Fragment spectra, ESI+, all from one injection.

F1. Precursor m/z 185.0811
84.9598	372
85.0285	371 C4H5O2+
85.0649	451 C5H9O+
109.0649	518 C7H9O+
117.9798	407
121.0650	353 C8H9O+
125.0600	1000 C7H9O2+
151.0756	308
163.9404	446
167.1068	332
Interpretation: Likely formula C9H12O4 ([M+H]+, ion C9H13O4+). Confidence 0.81. Retention time: 64 s.

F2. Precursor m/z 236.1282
90.9766	98
120.0810	82 C8H10N+
132.0811	1000 C9H10N+
133.0842	89
155.1067	74 C9H15O2+
166.0861	91 C9H12NO2+
178.0864	451 C10H12NO2+
190.1229	75 C12H16NO+
203.0918	89
236.1279	81 C13H18NO3+ precursor
Interpretation: Tentatively 2-(3-oxobutylamino)-3-phenylpropanoic acid, CC(=O)CCNC(Cc1ccccc1)C(=O)O (C13H17NO3, [M+H]+). Likely class: Carboxylic acids and derivatives. Confidence 0.53. Retention time: 63 s.
Chance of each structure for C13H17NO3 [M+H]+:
- 2-(3-oxobutylamino)-3-phenylpropanoic acid, CC(=O)CCNC(Cc1ccccc1)C(=O)O: 53%
- other: 47%

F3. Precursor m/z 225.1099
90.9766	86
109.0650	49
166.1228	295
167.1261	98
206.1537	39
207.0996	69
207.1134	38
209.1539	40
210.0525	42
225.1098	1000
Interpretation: Likely formula C10H18O4 ([M+Na]+, ion C10H18NaO4+). Retention time: 64 s.
